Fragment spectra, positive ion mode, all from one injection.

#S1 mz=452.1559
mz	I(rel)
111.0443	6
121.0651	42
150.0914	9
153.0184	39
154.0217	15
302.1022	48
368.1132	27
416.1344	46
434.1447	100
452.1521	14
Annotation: Tentative composition C21H26NO10+. This scan alone may not settle the call. RT = 3.5 min.
Peak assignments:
452.1521 = C21H26NO10+ precursor
434.1447 = C21H24NO9+ (H2O lost)
416.1344 = C21H22NO8+ (2 H2O lost)
368.1132 = C20H18NO6+ (CH8O4 lost)
302.1022 = C16H16NO5+
150.0914 = C9H12NO+
121.0651 = C8H9O+
111.0443 = C6H7O2+

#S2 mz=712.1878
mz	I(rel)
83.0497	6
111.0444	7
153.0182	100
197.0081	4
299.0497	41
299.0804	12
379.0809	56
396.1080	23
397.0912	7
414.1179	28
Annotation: Tentative composition C34H34NO16+. This ion alone may not settle the call. RT = 3.6 min.
Peak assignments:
414.1179 = C18H22O11+•
396.1080 = C21H18NO7+
379.0809 = C21H15O7+
299.0804 = C16H13NO5+•
197.0081 = C8H5O6+
111.0444 = C6H7O2+
83.0497 = C5H7O+

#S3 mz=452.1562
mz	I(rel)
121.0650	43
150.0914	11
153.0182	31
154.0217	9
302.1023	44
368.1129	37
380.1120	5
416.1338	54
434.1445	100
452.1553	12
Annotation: The ion is C21H26NO10+. This scan alone may not settle the call. RT = 3.5 min.
Peak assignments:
452.1553 = C21H26NO10+ precursor
434.1445 = C21H24NO9+ (H2O lost)
416.1338 = C21H22NO8+ (2 H2O lost)
368.1129 = C20H18NO6+ (CH8O4 lost)
302.1023 = C16H16NO5+
150.0914 = C9H12NO+
121.0650 = C8H9O+

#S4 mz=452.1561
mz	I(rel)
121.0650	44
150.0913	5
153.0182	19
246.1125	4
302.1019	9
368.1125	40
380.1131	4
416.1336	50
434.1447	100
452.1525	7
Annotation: The ion is C21H26NO10+. This scan alone may not settle the call. RT = 3.4 min.
Peak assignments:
452.1525 = C21H26NO10+ precursor
434.1447 = C21H24NO9+ (H2O lost)
416.1336 = C21H22NO8+ (2 H2O lost)
380.1131 = C21H18NO6+ (H8O4 lost)
368.1125 = C20H18NO6+ (CH8O4 lost)
246.1125 = C14H16NO3+
150.0913 = C9H12NO+
121.0650 = C8H9O+

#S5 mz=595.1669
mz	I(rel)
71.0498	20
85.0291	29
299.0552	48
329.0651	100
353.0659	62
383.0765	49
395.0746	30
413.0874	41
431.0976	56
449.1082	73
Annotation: The ion is C27H31O15+. RT = 3.6 min.
Peak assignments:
449.1082 = C21H21O11+
431.0976 = C21H19O10+
413.0874 = C21H17O9+
383.0765 = C20H15O8+
353.0659 = C19H13O7+
299.0552 = C16H11O6+
85.0291 = C4H5O2+
71.0498 = C4H7O+

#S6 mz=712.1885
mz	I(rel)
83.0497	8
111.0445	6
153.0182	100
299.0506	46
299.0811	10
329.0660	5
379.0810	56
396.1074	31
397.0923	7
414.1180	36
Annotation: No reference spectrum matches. Ranked ion formulas (unconfirmed): C34H34NO16+, score 0.18. Small ions: 111.0445 C6H7O2+, 83.0497 C5H7O+. RT = 3.5 min

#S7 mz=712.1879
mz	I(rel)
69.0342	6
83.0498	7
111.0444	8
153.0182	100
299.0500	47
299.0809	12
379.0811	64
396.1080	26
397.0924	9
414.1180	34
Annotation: Tentative composition C34H34NO16+. This ion alone may not settle the call. RT = 3.6 min.
Peak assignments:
414.1180 = C18H22O11+•
397.0924 = C21H17O8+
396.1080 = C21H18NO7+
379.0811 = C21H15O7+
299.0809 = C16H13NO5+•
111.0444 = C6H7O2+
83.0498 = C5H7O+
69.0342 = C4H5O+

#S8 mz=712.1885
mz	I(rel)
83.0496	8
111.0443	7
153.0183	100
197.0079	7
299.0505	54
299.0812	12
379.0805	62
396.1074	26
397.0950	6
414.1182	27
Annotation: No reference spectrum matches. Ranked ion formulas (unconfirmed): C38H31N3NaO10+, score 0.11. Small ions: 111.0443 C6H7O2+, 83.0496 C5H7O+. RT = 3.5 min

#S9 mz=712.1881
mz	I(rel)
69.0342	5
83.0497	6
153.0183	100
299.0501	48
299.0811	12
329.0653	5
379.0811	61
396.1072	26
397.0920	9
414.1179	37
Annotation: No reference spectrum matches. Ranked ion formulas (unconfirmed): C34H34NO16+, score 0.37. Small ions: 83.0497 C5H7O+. RT = 3.5 min

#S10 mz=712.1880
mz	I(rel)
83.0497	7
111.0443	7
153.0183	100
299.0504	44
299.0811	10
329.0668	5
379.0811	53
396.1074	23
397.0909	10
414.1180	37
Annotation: Tentative composition C34H34NO16+. This ion alone may not settle the call. RT = 3.7 min.
Peak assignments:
414.1180 = C21H20NO8+
396.1074 = C18H20O10+•
379.0811 = C21H15O7+
329.0668 = C17H13O7+
299.0811 = C16H13NO5+•
111.0443 = C6H7O2+
83.0497 = C5H7O+

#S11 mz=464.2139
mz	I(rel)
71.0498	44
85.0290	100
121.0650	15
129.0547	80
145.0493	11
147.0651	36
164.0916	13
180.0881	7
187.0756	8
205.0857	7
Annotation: Tentatively CC1OC(OCC2OC(OCCc3ccc(O)cc3)C(O)C(O)C2O)C(O)C(O)C1O or a related isomer (C20H30O11, [M+NH4]+). Likely class: Organooxygen compounds. RT = 3.4 min.
Peak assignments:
205.0857 = C12H13O3+
187.0756 = C12H11O2+
180.0881 = C6H14NO5+
164.0916 = C6H14NO4+
147.0651 = C6H11O4+
145.0493 = C6H9O4+
129.0547 = C6H9O3+
121.0650 = C8H9O+
85.0290 = C4H5O2+
71.0498 = C4H7O+
Structure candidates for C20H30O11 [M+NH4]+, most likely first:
crosatoside B, CC1OC(OC2C(OCCc3ccc(O)cc3)OC(CO)C(O)C2O)C(O)C(O)C1O: 8%
CC1OC(OCC2OC(Oc3ccc(CCO)cc3)C(O)C(O)C2O)C(O)C(O)C1O: 7%
CC1OC(OCC2OC(OCCc3ccc(O)cc3)C(O)C(O)C2O)C(O)C(O)C1O: 5%
none of these: 80%

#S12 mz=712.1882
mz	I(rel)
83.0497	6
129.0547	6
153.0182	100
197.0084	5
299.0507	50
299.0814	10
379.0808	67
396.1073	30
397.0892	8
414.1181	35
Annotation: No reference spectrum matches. No formula scored well. Small ions: 83.0497 C5H7O+. RT = 3.6 min

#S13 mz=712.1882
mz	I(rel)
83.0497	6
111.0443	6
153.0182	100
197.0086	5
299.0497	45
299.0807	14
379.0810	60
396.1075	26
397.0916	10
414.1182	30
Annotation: Tentative composition C34H34NO16+. This ion alone may not settle the call. RT = 3.6 min.
Peak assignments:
414.1182 = C21H20NO8+
397.0916 = C21H17O8+
396.1075 = C21H18NO7+
379.0810 = C21H15O7+
299.0807 = C16H13NO5+•
197.0086 = C8H5O6+
111.0443 = C6H7O2+
83.0497 = C5H7O+

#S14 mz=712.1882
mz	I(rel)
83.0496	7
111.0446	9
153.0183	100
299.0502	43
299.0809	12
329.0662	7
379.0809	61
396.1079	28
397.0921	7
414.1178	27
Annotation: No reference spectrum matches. Ranked ion formulas (unconfirmed): C34H34NO16+, score 0.29. Small ions: 111.0446 C6H7O2+, 83.0496 C5H7O+. RT = 3.5 min

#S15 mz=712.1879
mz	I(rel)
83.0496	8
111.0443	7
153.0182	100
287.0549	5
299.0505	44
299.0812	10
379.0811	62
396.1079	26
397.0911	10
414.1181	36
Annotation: Tentative composition C34H34NO16+. This ion alone may not settle the call. RT = 3.7 min.
Peak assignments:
414.1181 = C21H20NO8+
396.1079 = C21H18NO7+
379.0811 = C21H15O7+
287.0549 = C15H11O6+
111.0443 = C6H7O2+
83.0496 = C5H7O+

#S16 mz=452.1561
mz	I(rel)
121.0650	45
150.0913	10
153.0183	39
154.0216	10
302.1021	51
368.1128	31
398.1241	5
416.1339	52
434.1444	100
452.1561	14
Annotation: Tentative composition C21H26NO10+. This scan alone may not settle the call. RT = 3.5 min.
Peak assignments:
452.1561 = C21H26NO10+ precursor
434.1444 = C21H24NO9+ (H2O lost)
416.1339 = C21H22NO8+ (2 H2O lost)
398.1241 = C21H20NO7+ (3 H2O lost)
368.1128 = C20H18NO6+ (CH8O4 lost)
302.1021 = C16H16NO5+
150.0913 = C9H12NO+
121.0650 = C8H9O+

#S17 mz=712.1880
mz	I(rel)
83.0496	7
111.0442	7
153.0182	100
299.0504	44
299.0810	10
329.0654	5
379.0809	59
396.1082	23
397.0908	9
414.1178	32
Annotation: Tentative composition C34H34NO16+. This ion alone may not settle the call. RT = 3.7 min.
Peak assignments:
414.1178 = C18H22O11+•
396.1082 = C21H18NO7+
329.0654 = C17H13O7+
111.0442 = C6H7O2+
83.0496 = C5H7O+

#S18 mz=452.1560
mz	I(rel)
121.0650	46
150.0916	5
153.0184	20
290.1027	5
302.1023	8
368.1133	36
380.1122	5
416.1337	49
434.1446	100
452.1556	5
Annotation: The ion is C21H26NO10+. This scan alone may not settle the call. RT = 3.4 min.
Peak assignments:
452.1556 = C21H26NO10+ precursor
434.1446 = C21H24NO9+ (H2O lost)
416.1337 = C21H22NO8+ (2 H2O lost)
368.1133 = C20H18NO6+ (CH8O4 lost)
302.1023 = C16H16NO5+
290.1027 = C15H16NO5+
150.0916 = C9H12NO+
121.0650 = C8H9O+

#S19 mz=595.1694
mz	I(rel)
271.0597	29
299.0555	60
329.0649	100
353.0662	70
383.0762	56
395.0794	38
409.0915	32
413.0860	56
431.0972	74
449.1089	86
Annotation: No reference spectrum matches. No formula scored well. RT = 3.6 min

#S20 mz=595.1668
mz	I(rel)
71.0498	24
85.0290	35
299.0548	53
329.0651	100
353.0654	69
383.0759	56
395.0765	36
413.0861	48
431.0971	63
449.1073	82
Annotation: The ion is C27H31O15+. RT = 3.7 min.
Peak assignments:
431.0971 = C21H19O10+
383.0759 = C20H15O8+
353.0654 = C19H13O7+
299.0548 = C16H11O6+
85.0290 = C4H5O2+
71.0498 = C4H7O+

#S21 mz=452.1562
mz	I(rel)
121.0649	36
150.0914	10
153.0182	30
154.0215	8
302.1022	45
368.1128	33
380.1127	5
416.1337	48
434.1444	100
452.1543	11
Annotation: Tentative composition C21H26NO10+. This scan alone may not settle the call. RT = 3.5 min.
Peak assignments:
452.1543 = C21H26NO10+ precursor
434.1444 = C21H24NO9+ (H2O lost)
416.1337 = C21H22NO8+ (2 H2O lost)
380.1127 = C21H18NO6+ (H8O4 lost)
368.1128 = C20H18NO6+ (CH8O4 lost)
302.1022 = C16H16NO5+
150.0914 = C9H12NO+
121.0649 = C8H9O+

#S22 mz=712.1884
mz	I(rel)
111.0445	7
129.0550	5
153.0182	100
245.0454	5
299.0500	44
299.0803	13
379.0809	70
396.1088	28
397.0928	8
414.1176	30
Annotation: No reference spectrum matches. Ranked ion formulas (unconfirmed): C34H34NO16+, score 0.30. Small ions: 111.0445 C6H7O2+. RT = 3.4 min

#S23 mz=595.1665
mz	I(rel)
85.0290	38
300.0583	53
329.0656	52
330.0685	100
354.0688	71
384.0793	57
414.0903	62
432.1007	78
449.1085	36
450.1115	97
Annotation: The ion is C27H31O15+. RT = 3.7 min

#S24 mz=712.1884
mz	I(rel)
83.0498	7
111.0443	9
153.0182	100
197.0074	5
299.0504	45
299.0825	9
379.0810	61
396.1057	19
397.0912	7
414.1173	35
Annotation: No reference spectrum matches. No formula scored well. Small ions: 111.0443 C6H7O2+, 83.0498 C5H7O+. RT = 3.4 min

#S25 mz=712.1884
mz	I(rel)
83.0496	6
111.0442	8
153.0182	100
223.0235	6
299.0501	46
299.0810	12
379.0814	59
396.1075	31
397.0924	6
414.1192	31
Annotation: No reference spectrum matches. No formula scored well. Small ions: 111.0442 C6H7O2+, 83.0496 C5H7O+. RT = 3.5 min

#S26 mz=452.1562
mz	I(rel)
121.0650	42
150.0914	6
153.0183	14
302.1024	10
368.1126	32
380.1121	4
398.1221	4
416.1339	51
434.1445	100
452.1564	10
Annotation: Tentative composition C21H26NO10+. This scan alone may not settle the call. RT = 3.4 min.
Peak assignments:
452.1564 = C21H26NO10+ precursor
434.1445 = C21H24NO9+ (H2O lost)
416.1339 = C21H22NO8+ (2 H2O lost)
368.1126 = C20H18NO6+ (CH8O4 lost)
302.1024 = C16H16NO5+
150.0914 = C9H12NO+
121.0650 = C8H9O+

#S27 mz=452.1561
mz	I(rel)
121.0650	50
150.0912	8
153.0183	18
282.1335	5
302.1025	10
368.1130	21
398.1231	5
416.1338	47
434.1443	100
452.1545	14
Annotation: Tentative composition C21H26NO10+. This scan alone may not settle the call. RT = 3.4 min.
Peak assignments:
452.1545 = C21H26NO10+ precursor
434.1443 = C21H24NO9+ (H2O lost)
416.1338 = C21H22NO8+ (2 H2O lost)
368.1130 = C20H18NO6+ (CH8O4 lost)
302.1025 = C16H16NO5+
282.1335 = C14H20NO5+
150.0912 = C9H12NO+
121.0650 = C8H9O+

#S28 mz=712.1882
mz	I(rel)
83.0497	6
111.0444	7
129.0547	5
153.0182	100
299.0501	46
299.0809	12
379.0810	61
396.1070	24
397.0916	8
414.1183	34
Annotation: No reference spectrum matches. Ranked ion formulas (unconfirmed): C34H34NO16+, score 0.29. Small ions: 111.0444 C6H7O2+, 83.0497 C5H7O+. RT = 3.6 min

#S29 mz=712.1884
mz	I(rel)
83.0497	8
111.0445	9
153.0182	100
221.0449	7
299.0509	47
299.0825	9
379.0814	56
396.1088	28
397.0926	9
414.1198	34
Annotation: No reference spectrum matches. No formula scored well. Small ions: 111.0445 C6H7O2+, 83.0497 C5H7O+. RT = 3.4 min

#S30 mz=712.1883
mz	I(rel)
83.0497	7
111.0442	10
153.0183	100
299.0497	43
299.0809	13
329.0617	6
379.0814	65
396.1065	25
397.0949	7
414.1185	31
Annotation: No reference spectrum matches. Ranked ion formulas (unconfirmed): C34H34NO16+, score 0.38. Small ions: 83.0497 C5H7O+. RT = 3.4 min

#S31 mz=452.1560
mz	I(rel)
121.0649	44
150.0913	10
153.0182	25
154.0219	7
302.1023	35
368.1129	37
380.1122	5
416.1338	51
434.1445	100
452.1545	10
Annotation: The ion is C21H26NO10+. This scan alone may not settle the call. RT = 3.5 min.
Peak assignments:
452.1545 = C21H26NO10+ precursor
434.1445 = C21H24NO9+ (H2O lost)
416.1338 = C21H22NO8+ (2 H2O lost)
368.1129 = C20H18NO6+ (CH8O4 lost)
302.1023 = C16H16NO5+
150.0913 = C9H12NO+
121.0649 = C8H9O+

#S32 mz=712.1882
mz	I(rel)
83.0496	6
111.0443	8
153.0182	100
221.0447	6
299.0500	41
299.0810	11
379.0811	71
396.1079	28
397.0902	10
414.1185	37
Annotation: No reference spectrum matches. Ranked ion formulas (unconfirmed): C34H34NO16+, score 0.26. Small ions: 111.0443 C6H7O2+, 83.0496 C5H7O+. RT = 3.5 min

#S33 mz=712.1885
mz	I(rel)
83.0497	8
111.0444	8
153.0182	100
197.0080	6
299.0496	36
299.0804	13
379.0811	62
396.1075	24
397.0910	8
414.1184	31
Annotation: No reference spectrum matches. No formula scored well. Small ions: 111.0444 C6H7O2+, 83.0497 C5H7O+. RT = 3.5 min

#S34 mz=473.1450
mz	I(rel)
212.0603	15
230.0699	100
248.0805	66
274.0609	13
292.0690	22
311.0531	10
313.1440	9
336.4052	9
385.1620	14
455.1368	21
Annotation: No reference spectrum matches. Ranked ion formulas (unconfirmed): C16H31N2O10P2+, score 0.35; C21H27N2NaO7P+, score 0.27. Neutral losses: H2O to 455.1368. RT = 3.6 min

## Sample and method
Sample origin: Mimosa
Instrument: Orbitrap Fusion
Study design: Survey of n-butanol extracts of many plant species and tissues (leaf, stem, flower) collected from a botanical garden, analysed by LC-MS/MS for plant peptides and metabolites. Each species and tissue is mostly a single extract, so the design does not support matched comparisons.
Setting: botanical garden, adult live plants
Dataset: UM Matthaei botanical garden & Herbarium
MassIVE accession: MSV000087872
